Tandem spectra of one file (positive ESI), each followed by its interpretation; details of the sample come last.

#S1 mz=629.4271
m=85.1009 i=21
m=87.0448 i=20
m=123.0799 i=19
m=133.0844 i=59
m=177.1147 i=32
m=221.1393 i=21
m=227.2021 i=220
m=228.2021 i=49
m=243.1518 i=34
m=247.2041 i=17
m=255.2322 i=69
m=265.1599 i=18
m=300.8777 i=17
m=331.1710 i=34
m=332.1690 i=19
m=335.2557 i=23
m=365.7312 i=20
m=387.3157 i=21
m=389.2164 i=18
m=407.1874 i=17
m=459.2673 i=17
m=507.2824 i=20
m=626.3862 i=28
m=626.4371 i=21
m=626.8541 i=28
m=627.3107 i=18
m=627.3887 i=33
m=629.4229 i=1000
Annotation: Best ion formula, uncertain: C34H61O10+. Eluted at 404 s.

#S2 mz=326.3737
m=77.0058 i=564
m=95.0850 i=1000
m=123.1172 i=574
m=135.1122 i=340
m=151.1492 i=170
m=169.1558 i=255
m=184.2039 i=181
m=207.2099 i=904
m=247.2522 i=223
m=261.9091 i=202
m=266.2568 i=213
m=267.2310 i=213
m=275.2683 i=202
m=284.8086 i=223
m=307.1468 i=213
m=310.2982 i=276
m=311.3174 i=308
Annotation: Small ions: 123.1172 C9H15+, 95.0850 C7H11+. Formula: undetermined. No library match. Eluted at 428 s.

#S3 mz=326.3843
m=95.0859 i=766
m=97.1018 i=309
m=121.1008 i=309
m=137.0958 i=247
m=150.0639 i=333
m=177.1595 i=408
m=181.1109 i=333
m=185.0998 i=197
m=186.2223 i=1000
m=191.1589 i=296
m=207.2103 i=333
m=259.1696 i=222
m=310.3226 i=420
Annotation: Small ions: 121.1008 C9H13+, 97.1018 C7H13+, 95.0859 C7H11+. Formula: undetermined. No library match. Eluted at 430 s.

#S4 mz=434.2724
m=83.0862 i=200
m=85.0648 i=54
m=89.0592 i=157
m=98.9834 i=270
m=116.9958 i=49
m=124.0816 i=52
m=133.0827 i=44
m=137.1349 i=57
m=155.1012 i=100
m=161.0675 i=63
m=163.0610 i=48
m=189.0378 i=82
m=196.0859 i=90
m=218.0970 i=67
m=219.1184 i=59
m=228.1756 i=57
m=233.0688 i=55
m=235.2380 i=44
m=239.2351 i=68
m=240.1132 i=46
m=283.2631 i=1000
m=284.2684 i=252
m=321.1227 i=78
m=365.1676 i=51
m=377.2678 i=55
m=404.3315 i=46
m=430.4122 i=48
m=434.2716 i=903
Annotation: Small ions: 89.0592 C4H9O2+, 83.0862 C6H11+. Possible markers: 89.0592 (polyethylene glycol unit). Formula: undetermined. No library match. Eluted at 446 s.

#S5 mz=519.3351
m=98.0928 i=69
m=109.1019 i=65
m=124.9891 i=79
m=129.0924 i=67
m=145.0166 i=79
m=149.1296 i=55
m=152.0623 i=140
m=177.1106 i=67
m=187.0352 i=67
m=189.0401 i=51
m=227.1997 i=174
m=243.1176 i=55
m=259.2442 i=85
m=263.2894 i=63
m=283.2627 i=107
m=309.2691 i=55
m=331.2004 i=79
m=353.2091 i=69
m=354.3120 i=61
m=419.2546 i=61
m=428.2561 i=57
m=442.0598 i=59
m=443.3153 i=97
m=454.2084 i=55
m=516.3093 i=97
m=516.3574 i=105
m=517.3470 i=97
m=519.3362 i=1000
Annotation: Small ions: 109.1019 C8H13+. Formula: undetermined. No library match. Eluted at 526 s.

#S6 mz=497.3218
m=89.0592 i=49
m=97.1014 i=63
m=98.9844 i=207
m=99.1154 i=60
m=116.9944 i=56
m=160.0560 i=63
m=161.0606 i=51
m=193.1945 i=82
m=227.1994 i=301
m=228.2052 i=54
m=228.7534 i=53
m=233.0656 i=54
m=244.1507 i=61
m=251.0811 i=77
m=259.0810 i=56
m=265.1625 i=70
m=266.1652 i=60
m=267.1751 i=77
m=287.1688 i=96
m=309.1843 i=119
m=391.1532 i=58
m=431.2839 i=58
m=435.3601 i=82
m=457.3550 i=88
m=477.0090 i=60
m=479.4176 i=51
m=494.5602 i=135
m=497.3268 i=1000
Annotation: Small ions: 97.1014 C7H13+, 89.0592 C4H9O2+. Possible markers: 89.0592 (polyethylene glycol unit). Formula: undetermined. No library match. Eluted at 527 s.

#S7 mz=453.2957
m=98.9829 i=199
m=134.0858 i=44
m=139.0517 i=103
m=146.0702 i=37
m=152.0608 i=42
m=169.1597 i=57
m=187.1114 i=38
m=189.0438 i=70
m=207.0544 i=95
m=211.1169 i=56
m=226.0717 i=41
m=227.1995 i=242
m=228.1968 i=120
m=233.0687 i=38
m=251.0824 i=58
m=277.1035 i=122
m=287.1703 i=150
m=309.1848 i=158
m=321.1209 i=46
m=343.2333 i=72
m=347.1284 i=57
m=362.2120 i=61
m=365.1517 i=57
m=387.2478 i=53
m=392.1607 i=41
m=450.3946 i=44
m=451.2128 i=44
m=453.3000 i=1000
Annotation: Small ions: 146.0702 C8H8N3+. Formula: undetermined. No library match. Eluted at 532 s.

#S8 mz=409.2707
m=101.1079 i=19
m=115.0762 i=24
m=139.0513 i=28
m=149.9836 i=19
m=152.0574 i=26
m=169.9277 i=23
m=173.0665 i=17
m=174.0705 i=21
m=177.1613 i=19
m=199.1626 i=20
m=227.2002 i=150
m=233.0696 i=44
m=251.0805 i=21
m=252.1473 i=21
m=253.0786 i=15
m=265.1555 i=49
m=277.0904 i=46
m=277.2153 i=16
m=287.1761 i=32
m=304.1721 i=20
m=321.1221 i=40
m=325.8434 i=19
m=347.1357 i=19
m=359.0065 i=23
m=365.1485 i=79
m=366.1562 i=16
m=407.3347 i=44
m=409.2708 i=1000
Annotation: Small ions: 101.1079 C5H13N2+. Formula: undetermined. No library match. Eluted at 538 s.

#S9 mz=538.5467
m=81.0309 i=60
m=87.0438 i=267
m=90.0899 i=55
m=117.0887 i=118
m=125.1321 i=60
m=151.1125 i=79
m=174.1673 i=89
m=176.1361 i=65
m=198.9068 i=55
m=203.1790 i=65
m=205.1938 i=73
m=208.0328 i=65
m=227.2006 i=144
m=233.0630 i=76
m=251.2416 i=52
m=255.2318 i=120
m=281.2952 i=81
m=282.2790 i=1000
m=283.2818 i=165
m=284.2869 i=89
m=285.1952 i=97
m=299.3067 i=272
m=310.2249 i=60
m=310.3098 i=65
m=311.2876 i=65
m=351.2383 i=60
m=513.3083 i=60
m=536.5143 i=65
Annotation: Small ions: 151.1125 C10H15O+, 125.1321 C9H17+, 87.0438 C4H7O2+. Formula: undetermined. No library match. Eluted at 562 s.

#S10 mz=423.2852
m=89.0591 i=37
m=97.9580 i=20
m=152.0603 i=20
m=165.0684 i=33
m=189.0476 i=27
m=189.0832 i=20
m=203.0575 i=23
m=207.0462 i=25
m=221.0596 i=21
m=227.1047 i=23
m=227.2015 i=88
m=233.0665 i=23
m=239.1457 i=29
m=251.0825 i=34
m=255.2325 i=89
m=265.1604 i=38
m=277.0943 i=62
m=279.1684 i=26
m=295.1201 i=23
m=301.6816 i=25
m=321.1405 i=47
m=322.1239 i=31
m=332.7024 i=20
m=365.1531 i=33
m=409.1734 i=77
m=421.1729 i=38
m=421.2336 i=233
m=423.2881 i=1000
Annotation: Small ions: 89.0591 C4H9O2+. Possible markers: 89.0591 (polyethylene glycol unit). Formula: undetermined. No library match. Eluted at 564 s.

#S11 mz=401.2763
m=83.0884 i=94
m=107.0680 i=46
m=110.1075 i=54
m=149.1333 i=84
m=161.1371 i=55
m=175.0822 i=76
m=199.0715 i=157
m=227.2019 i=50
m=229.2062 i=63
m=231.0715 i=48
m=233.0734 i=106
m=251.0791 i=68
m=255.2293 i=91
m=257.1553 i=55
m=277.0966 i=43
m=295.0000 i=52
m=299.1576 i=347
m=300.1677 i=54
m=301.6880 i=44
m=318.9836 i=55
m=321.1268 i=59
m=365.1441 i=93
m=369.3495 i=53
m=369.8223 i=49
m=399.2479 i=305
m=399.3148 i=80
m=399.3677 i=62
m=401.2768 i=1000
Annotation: Formula: undetermined. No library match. Eluted at 566 s.

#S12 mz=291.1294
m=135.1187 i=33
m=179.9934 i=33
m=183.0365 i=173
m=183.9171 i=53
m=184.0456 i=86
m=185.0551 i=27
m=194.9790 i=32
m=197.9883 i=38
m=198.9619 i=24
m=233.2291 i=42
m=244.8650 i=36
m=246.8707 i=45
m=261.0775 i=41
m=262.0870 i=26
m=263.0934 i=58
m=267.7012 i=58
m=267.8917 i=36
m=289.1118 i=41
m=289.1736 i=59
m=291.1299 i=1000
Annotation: Composition C20H20P+; not identified further. Eluted at 583 s.

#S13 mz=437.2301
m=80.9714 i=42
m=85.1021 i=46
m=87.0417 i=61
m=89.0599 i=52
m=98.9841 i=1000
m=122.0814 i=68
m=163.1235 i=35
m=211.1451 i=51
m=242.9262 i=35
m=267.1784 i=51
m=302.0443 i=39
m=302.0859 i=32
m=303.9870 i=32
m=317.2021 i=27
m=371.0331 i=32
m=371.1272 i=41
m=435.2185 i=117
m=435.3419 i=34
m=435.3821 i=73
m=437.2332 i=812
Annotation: Small ions: 122.0814 C4H12NO3+, 89.0599 C4H9O2+. Formula: undetermined. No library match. Eluted at 624 s.

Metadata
Source: Homo sapiens
Instrument: maXis impact HD
Extract: 90% ethanol-water
Method: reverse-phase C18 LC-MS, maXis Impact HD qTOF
Material: stool (fecal swab)
Study: American Gut Phase 1 - Metabolomics
